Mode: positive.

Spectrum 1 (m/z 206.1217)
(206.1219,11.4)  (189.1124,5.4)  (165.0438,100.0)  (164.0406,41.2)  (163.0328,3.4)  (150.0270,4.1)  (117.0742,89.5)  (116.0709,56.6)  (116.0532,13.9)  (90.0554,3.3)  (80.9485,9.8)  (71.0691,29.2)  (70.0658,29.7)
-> Tentative composition C8H17N2O4+. The selected precursor is its M+1 isotope peak. Eluted at 449 s.

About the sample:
Source given for the study: Bathymodiolus antarcticus|1684310
Mass spectrometer: Q Exactive
Preparation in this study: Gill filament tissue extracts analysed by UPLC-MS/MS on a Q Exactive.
Material: gill filament
Study: MetaboLights MTBLS746 - GNPS Spatial metabolomics of in situ, host-microbe interactions (UPLC-MS/MS assay)
Tags: GNPS Metabolomics MetaboLights
